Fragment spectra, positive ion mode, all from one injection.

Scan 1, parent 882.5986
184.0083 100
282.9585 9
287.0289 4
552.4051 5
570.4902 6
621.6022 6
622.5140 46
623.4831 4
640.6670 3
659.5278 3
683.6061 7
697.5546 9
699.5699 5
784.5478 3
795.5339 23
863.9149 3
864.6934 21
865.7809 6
Best ion formula, uncertain: C52H85NO8P+. This scan alone may not settle the call. It comes off at 35.8 min.

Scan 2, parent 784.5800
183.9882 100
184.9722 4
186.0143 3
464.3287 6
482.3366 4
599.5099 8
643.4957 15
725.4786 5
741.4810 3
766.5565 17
Best ion formula, uncertain: C44H83NO8P+. This scan alone may not settle the call. It comes off at 35.0 min.

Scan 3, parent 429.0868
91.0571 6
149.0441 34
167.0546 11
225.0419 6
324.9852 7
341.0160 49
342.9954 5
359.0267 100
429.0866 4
Reads as siloxane background ion. It comes off at 35.1 min.

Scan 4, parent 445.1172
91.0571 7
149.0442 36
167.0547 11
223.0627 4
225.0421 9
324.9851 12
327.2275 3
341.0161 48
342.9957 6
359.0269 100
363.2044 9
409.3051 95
Reads as siloxane background ion. It comes off at 35.0 min.

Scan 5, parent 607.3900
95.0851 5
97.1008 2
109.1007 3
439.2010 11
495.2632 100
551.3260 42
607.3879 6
Likely formula C38H55O4P ([M+H]+, ion C38H56O4P+). It comes off at 35.2 min.
Annotated peaks: 95.0851 C7H11+; 439.2010 C26H32O4P+; 495.2632 C30H40O4P+; 551.3260 C34H48O4P+; 607.3879 C38H56O4P+ (precursor)
Ranked candidates for C38H55O4P [M+H]+: 16% CC(C)(C)c1ccc(OP(=O)(Oc2ccc(C(C)(C)C)cc2C(C)(C)C)Oc2ccc(C(C)(C)C)cc2C(C)(C)C)cc1 (in silico); 4% (2-tert-butylphenyl) bis(2,4-ditert-butylphenyl) phosphate, CC(C)(C)c1ccc(OP(=O)(Oc2ccccc2C(C)(C)C)Oc2ccc(C(C)(C)C)cc2C(C)(C)C)c(C(C)(C)C)c1; 80% other

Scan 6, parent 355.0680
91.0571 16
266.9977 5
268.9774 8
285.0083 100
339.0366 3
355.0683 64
Reads as siloxane background ion. It comes off at 36.4 min.

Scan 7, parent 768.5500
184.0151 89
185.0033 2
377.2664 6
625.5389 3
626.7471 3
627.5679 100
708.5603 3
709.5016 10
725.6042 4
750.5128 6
Best ion formula, uncertain: C43H79NO8P+. Class: Glycerophospholipids. This scan alone may not settle the call. It comes off at 36.6 min.
Annotated peaks: 184.0151 C7H7NO3P+; 377.2664 C23H37O4+; 627.5679 C42H75O3+; 709.5016 C40H72NO7P+•

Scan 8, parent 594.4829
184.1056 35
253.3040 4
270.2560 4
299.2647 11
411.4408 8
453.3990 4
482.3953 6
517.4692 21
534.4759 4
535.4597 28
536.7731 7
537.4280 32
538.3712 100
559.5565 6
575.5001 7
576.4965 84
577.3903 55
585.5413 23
Composition C32H69NO6P+; not identified further. This scan alone may not settle the call. Much of the strong signal is not assigned to this ion. It comes off at 36.3 min.

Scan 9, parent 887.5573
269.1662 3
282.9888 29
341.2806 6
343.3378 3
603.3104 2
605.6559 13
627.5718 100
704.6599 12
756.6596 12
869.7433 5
Composition C45H85NaO13P+; not identified further. This scan alone may not settle the call. It comes off at 36.6 min.

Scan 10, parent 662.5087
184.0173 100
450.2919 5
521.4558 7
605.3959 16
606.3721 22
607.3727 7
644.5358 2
Best ion formula, uncertain: C36H73NO7P+. This scan alone may not settle the call. It comes off at 35.0 min.

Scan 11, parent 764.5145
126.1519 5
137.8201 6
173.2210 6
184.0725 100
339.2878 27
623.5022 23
Best ion formula, uncertain: C43H75NO8P+. Class: Glycerophospholipids. It comes off at 36.6 min.
Annotated peaks: 184.0725 C5H15NO4P+; 339.2878 C21H39O3+; 623.5022 C41H67O4+

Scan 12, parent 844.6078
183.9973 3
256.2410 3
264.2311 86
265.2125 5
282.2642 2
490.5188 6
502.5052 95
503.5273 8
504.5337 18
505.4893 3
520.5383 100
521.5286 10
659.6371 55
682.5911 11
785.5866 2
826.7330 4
Composition C46H86NO12+; not identified further. This scan alone may not settle the call. It comes off at 36.6 min.

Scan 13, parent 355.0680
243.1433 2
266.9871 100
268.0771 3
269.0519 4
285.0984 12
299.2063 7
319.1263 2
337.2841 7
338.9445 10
Reads as siloxane background ion. This scan alone may not settle the call. It comes off at 35.4 min.

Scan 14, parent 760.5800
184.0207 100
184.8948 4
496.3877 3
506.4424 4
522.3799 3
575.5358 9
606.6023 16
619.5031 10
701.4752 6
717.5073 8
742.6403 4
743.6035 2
Best ion formula, uncertain: C42H83NO8P+. It comes off at 36.0 min.

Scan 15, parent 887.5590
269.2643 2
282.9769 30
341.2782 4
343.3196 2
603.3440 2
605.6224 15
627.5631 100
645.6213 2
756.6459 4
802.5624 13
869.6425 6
Best ion formula, uncertain: C47H84O13P+. This scan alone may not settle the call. It comes off at 35.6 min.

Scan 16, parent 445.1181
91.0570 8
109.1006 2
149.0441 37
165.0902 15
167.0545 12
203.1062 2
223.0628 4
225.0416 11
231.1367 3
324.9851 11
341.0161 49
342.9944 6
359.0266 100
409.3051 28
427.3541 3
Reads as siloxane background ion. It comes off at 36.0 min.

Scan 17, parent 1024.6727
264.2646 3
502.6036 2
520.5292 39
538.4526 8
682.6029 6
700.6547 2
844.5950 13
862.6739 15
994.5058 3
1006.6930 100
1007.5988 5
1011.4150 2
Best ion formula, uncertain: C52H98NO18+. This scan alone may not settle the call. Much of the strong signal is not assigned to this ion. It comes off at 35.1 min.

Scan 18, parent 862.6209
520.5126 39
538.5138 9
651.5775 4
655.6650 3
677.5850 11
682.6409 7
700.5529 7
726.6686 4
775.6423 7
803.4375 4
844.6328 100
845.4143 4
Best ion formula, uncertain: C46H88NO13+. This scan alone may not settle the call. Much of the strong signal is not assigned to this ion. It comes off at 36.3 min.

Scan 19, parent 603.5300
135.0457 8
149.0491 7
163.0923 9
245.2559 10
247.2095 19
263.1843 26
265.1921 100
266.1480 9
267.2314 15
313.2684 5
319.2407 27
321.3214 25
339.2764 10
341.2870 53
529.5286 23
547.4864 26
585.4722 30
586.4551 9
Best ion formula, uncertain: C39H71O4+. This scan alone may not settle the call. Much of the strong signal is not assigned to this ion. It comes off at 35.8 min.

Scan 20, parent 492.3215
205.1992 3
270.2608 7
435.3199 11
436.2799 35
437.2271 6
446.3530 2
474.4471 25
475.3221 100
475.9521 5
Best ion formula, uncertain: C28H47NO4P+. This ion alone may not settle the call. It comes off at 35.9 min.

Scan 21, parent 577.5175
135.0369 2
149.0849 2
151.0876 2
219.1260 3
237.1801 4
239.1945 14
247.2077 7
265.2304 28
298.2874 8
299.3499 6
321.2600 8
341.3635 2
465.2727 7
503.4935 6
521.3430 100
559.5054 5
Best ion formula, uncertain: C37H69O4+. This scan alone may not settle the call. Much of the strong signal is not assigned to this ion. It comes off at 35.3 min.

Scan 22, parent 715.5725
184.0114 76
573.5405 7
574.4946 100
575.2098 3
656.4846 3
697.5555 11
Formula candidates: C40H80N2O6P+, score 0.16. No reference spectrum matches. It comes off at 35.6 min.

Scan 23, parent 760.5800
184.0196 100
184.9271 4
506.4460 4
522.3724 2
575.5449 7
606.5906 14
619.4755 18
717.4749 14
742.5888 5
Best ion formula, uncertain: C42H83NO8P+. This scan alone may not settle the call. It comes off at 34.9 min.

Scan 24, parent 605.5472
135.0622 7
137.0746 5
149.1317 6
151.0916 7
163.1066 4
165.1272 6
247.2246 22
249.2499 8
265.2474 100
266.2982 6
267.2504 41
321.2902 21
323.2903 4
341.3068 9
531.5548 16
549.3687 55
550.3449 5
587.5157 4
Best ion formula, uncertain: C39H73O4+. It comes off at 35.9 min.

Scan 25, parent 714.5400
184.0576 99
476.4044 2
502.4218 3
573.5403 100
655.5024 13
Best ion formula, uncertain: C40H77NO7P+. It comes off at 36.5 min.

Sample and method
Organism: Homo sapiens
Mass spectrometer: LTQ Orbitrap Velos
Preparation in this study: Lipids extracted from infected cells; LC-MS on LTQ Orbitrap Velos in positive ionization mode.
Run details: strain: 2B4; method: lipidomics, positive ionization, LTQ Orbitrap Velos; dose: MOI 5; treatment: icSARS-CoV infection; time: 0 h post-infection; material: cells
Data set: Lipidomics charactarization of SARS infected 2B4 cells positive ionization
Tags: proteomics
